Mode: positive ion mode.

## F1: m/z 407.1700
209.133; 0.21 C16H17+
225.127; 0.20 C16H17O+
241.122; 0.21 C16H17O2+
255.137; 0.25
269.117; 0.22 C17H17O3+
279.137; 0.26 C19H19O2+
283.132; 0.30 C18H19O3+
297.147; 0.43
301.143; 0.22 C18H21O4+
315.158; 0.20 C19H23O4+ loss of C2H4O4
325.143; 0.42 C20H21O4+ loss of CH6O4
343.154; 0.67 C20H23O5+ loss of CH2O2 + H2O
361.128; 0.31 C19H21O7+ loss of C2H6O
361.161; 0.27
371.150; 0.46 C21H23O6+ loss of 2 H2O
389.113; 0.28
389.162; 0.62
407.170; 1.00 C21H27O8+ precursor
Best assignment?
Ion C21H27O8+, likely [M+H]+ of C21H26O8; structure open. Observed at 300 s.

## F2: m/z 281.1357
91.054; 0.22 C7H7+
107.086; 0.07 C8H11+
117.070; 0.23 C9H9+
133.101; 0.08 C10H13+
147.117; 0.07 C11H15+
148.112; 0.35
151.075; 0.07 C9H11O2+
161.096; 0.08 C11H13O+
175.112; 0.12 C12H15O+
176.107; 0.08
189.141; 0.13
203.107; 0.08 C13H15O2+ loss of H7NaO3
207.138; 0.15 C13H19O2+ loss of H3NaO3
217.123; 0.16
235.133; 0.18
245.117; 0.10
263.126; 0.25 C13H20NaO4+ loss of H2O
281.135; 1.00 C13H22NaO5+ precursor
What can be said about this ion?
Best ion formula, uncertain: C13H22NaO5+. This spectrum alone may not be enough to confirm it. Observed at 300 s.

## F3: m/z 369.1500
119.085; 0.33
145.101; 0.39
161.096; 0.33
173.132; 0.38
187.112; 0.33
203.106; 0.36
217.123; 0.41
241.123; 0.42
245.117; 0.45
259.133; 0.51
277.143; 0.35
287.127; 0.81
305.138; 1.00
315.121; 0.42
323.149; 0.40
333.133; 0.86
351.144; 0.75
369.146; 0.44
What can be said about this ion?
Small ions: 173.132 C13H17+, 145.101 C11H13+, 119.085 C9H11+. No confident formula. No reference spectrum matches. Observed at 301 s.

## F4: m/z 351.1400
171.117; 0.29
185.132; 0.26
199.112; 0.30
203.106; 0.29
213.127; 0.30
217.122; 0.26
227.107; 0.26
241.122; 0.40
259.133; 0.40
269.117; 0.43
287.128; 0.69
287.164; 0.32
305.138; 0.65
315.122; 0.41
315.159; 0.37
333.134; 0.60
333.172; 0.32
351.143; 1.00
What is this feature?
Small ions: 171.117 C13H15+. No confident formula. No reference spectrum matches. Observed at 302 s.

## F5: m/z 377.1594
173.096; 0.35 C12H13O+
227.108; 0.41
243.138; 0.41 C16H19O2+
255.137; 0.36 C17H19O2+
269.118; 0.46 C17H17O3+
269.152; 0.47
287.128; 0.53 C17H19O4+ loss of C3H6O3
297.112; 0.42 C18H17O4+ loss of C2H8O3
297.149; 0.58 C19H21O3+ loss of CH4O4
315.123; 0.74 C18H19O5+ loss of C2H6O2
315.160; 0.99 C19H23O4+ loss of CH2O3
325.144; 0.39
333.134; 0.52 C18H21O6+ loss of C2H4O
333.171; 0.41 C19H25O5+ loss of CO2
343.118; 0.44 C19H19O6+ loss of CH6O
343.155; 0.86
361.129; 0.78 C19H21O7+ loss of CH4
361.167; 1.00
What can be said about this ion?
Composition C20H25O7+; not identified further. Observed at 305 s.

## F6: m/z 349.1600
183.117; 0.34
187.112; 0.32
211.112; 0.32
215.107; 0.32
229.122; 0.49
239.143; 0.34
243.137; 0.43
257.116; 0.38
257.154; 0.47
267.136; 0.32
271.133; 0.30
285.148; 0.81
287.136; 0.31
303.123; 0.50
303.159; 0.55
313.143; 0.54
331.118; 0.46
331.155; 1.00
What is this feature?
No confident formula. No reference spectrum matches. Observed at 308 s.

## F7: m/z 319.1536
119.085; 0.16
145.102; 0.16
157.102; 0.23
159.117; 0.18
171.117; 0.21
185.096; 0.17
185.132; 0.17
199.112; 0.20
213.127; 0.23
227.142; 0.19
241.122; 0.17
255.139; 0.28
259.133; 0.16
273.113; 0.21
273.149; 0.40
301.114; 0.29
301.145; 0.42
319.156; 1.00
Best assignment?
Mass differences fit CH2O2 to 273.149, C2H6O to 273.113, C2H4O2 to 259.133, C6H10O5 to 157.102. Small ions: 171.117 C13H15+, 159.117 C12H15+, 157.102 C12H13+, 145.102 C11H13+, 119.085 C9H11+. No confident formula. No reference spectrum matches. Observed at 308 s.

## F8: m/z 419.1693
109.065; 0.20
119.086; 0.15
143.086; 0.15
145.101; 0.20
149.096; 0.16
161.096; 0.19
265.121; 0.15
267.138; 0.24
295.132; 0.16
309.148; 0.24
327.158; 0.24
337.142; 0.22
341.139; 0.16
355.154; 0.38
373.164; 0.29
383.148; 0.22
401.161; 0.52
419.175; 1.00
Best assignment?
Likely metal adduct ion. Observed at 310 s.

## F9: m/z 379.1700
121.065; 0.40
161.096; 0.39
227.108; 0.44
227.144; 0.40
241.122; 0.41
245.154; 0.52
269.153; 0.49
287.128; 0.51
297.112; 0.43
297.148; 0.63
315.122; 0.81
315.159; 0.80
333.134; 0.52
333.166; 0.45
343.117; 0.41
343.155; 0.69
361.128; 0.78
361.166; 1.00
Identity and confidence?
Reads as calcium adduct ion (CaC15H33NO5S+). Observed at 311 s.

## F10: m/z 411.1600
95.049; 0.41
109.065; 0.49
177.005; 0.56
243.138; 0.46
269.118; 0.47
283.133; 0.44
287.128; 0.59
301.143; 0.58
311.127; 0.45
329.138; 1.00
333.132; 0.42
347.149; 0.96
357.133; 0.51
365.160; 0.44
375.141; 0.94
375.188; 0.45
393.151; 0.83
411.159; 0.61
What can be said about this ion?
Likely metal adduct ion. Observed at 311 s.

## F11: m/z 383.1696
119.086; 0.22 C9H11+
159.117; 0.21 C12H15+
203.107; 0.22 C13H15O2+
215.107; 0.22 C14H15O2+
227.108; 0.21
255.138; 0.28 C17H19O2+
259.133; 0.22 C16H19O3+
265.227; 1.00
273.148; 0.38 C17H21O3+
283.132; 0.22 C18H19O3+
283.238; 0.45
287.128; 0.25 C17H19O4+ loss of C2H8O4
301.143; 0.52 C18H21O4+ loss of CH6O4
319.117; 0.25 C17H19O6+ loss of C2H8O2
319.154; 0.60 C18H23O5+ loss of CH2O2 + H2O
329.138; 0.30 C19H21O5+ loss of 3 H2O
347.149; 0.46 C19H23O6+ loss of 2 H2O
365.161; 0.50
Best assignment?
Ion C19H27O8+, likely [M+H]+ of C19H26O8; structure open. Observed at 315 s.

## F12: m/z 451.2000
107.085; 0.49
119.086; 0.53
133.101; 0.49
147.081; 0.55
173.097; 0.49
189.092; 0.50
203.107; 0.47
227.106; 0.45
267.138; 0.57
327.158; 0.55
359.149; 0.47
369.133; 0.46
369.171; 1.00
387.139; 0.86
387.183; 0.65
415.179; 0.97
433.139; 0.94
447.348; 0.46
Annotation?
Mass differences fit 2 H2O to 415.179. Small ions: 133.101 C10H13+, 119.086 C9H11+, 107.085 C8H11+. No confident formula. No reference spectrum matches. Observed at 315 s.

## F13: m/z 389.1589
109.065; 0.09 C7H9O+
149.023; 1.00 C8H5O3+
167.034; 0.09 C8H7O4+
271.134; 0.09 C17H19O3+
281.117; 0.11 C18H17O3+
281.153; 0.09 C19H21O2+
285.148; 0.10 C18H21O3+
299.128; 0.12 C18H19O4+ loss of C3H6O3
299.165; 0.10 C19H23O3+ loss of C2H2O4
309.149; 0.14 C20H21O3+ loss of CH4O4
327.123; 0.12 C19H19O5+ loss of C2H6O2
327.159; 0.22 C20H23O4+ loss of CH2O3
331.155; 0.09 C19H23O5+ loss of C2H2O2
345.133; 0.15 C19H21O6+ loss of C2H4O
345.168; 0.13
355.154; 0.14
373.129; 0.18 C20H21O7+ loss of CH4
373.165; 0.19
What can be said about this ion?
Best ion formula, uncertain: C21H25O7+. A better scan would help confirm this. Observed at 315 s.

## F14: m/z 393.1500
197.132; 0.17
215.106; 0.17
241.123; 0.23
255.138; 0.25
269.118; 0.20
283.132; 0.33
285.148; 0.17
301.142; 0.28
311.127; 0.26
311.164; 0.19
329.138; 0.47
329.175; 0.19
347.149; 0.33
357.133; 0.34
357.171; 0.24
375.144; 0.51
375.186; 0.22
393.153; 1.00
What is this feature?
Reads as calcium adduct ion (CaC15H31NO6S+). Observed at 317 s.

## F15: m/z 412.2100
83.049; 0.23 C5H7O+
140.053; 0.35
151.075; 0.13 C9H11O2+
153.091; 0.11 C9H13O2+
160.043; 0.21
186.058; 1.00
204.069; 0.73
207.138; 0.09 C13H19O2+
209.154; 0.42 C13H21O2+
247.169; 0.19 C16H23O2+
313.143; 0.11 C15H24NO4P+•
325.183; 0.16
331.154; 0.19 C15H26NO5P+•
349.166; 0.09
359.149; 0.17
377.160; 0.25
395.173; 0.14
412.211; 0.36 C17H35NO8P+ precursor
What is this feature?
Best ion formula, uncertain: C17H35NO8P+. This spectrum alone may not be enough to confirm it. Observed at 321 s.

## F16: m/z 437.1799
93.070; 0.30 C7H9+
95.049; 0.31 C6H7O+
145.101; 0.33 C11H13+
151.075; 0.32 C9H11O2+
161.096; 0.34 C11H13O+
209.134; 0.38 C16H17+
215.106; 0.31 C14H15O2+
225.127; 0.36 C16H17O+
267.138; 0.38 C18H19O2+
309.148; 0.36 C20H21O3+
313.142; 0.45
327.123; 0.30 C19H19O5+
327.160; 0.42 C20H23O4+
355.154; 0.60 C21H23O5+ loss of CH6O4
373.166; 0.55 C21H25O6+ loss of CH2O2 + H2O
401.158; 0.52
419.168; 0.75
437.182; 1.00 C22H29O9+ precursor
What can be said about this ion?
Ion C22H29O9+, likely [M+H]+ of C22H28O9; structure open. Observed at 321 s.

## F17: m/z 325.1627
145.101; 0.05 C11H13+
159.117; 0.05 C12H15+
173.096; 0.05 C12H13O+
187.112; 0.06 C13H15O+
215.108; 0.07
217.123; 0.05 C14H17O2+
219.101; 0.04 C13H15O3+
233.116; 0.07 C14H17O3+ loss of CH9NaO3
243.138; 0.06
247.132; 0.04 C15H19O3+ loss of H7NaO3
261.112; 0.08
261.148; 0.08
279.122; 0.07
289.107; 0.04
289.143; 0.08
307.117; 0.07
307.154; 0.15
325.162; 1.00 C15H26NaO6+ precursor
What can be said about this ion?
Best ion formula, uncertain: C15H26NaO6+. This ion alone may not settle the call. Observed at 322 s.

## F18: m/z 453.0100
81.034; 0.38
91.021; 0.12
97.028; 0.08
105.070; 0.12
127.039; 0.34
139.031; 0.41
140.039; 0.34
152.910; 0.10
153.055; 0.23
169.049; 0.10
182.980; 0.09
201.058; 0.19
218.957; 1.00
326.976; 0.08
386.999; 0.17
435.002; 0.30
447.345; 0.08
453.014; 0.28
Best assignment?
Small ions: 153.055 C8H9O3+, 127.039 C6H7O3+, 105.070 C8H9+, 97.028 C5H5O2+, 81.034 C5H5O+. No confident formula. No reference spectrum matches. Observed at 323 s.

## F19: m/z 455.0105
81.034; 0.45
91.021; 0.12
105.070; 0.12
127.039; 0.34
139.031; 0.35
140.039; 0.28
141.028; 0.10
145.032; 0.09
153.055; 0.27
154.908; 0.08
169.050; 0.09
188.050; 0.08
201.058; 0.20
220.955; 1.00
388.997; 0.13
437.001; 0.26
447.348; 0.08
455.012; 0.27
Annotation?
Mass differences fit H2O to 437.001. Small ions: 169.050 C8H9O4+, 153.055 C8H9O3+, 127.039 C6H7O3+, 105.070 C8H9+, 81.034 C5H5O+. No confident formula. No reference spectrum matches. Observed at 323 s.

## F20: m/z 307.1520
159.117; 0.13 C12H15+
171.117; 0.12 C13H15+
173.096; 0.11 C12H13O+
187.112; 0.12 C13H15O+
201.127; 0.13 C14H17O+
215.107; 0.12 C14H15O2+ loss of CH9NaO3
243.137; 0.17
243.174; 0.11
249.110; 0.57 C12H18NaO4+ loss of C3H6O
261.111; 0.10
261.147; 0.16
261.185; 0.20
271.133; 0.14
271.169; 0.10
289.111; 0.10
289.144; 0.20
289.180; 0.12
307.152; 1.00 C15H24NaO5+ precursor
Annotation?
Ion C15H24NaO5+, likely [M+Na]+ of C15H24O5; structure open. Observed at 324 s.

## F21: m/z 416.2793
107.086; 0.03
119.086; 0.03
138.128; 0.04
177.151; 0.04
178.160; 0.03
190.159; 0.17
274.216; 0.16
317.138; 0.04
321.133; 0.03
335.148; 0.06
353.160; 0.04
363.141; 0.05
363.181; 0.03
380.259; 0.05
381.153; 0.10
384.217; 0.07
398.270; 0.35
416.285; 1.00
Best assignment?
Mass differences fit H2O to 398.270, 2 H2O to 380.259. Ranked ion formulas (unconfirmed): C25H38NO4+ 0.95. The first would be C25H37NO4 as [M+H]+. If C25H38NO4+: peaks explained: 398.270 C25H36NO3+, 380.259 C25H34NO2+, 274.216 C18H28NO+, 190.159 C13H20N+, 178.160 C12H20N+, 138.128 C9H16N+, 119.086 C9H11+, 107.086 C8H11+. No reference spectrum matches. Observed at 326 s.

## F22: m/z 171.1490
83.086; 0.12 C6H11+ loss of C3H8N2O
89.071; 0.78 C3H9N2O+ loss of C6H10
171.149; 1.00 C9H19N2O+ precursor
Best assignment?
Ion C9H19N2O+, likely [M+H]+ of C9H18N2O; structure open. Observed at 328 s.
Possible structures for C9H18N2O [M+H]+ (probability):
  0.08 2-amino-N-cyclohexylpropanamide, CC(N)C(=O)NC1CCCCC1
  0.04 2-(methylamino)-N-(1-methylcyclopentyl)acetamide, CNCC(=O)NC1(C)CCCC1
  0.04 1-Cyclohexyl-3-ethylurea, CCNC(=O)NC1CCCCC1
  0.84 none of these

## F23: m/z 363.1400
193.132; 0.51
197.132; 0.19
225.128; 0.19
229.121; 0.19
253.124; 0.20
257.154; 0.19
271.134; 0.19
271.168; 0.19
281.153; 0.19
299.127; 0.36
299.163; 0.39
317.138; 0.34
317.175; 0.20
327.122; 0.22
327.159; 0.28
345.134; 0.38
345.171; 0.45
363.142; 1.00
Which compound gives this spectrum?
No confident formula. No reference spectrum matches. Observed at 329 s.

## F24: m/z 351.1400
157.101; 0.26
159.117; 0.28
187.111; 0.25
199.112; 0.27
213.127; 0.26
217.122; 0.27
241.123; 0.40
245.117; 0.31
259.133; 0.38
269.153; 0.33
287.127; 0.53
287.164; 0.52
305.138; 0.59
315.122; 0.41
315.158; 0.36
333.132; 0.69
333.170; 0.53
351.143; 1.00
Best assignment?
Small ions: 159.117 C12H15+, 157.101 C12H13+. No confident formula. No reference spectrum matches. Observed at 330 s.

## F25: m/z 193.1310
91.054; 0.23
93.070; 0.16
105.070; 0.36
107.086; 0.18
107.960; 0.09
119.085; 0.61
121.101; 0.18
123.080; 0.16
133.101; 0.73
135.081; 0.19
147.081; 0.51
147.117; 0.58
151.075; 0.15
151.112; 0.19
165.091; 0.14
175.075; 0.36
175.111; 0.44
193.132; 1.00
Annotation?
Composition C9H18N2NaO+; not identified further. This ion alone may not settle the call. Observed at 330 s.

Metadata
Source given for the study: environmental samples
Mass spectrometer: Q Exactive
Preparation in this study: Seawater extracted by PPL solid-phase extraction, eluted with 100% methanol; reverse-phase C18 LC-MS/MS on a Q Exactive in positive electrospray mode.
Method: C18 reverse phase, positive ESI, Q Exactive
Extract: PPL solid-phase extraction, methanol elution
Material: seawater dissolved organic matter
Dataset: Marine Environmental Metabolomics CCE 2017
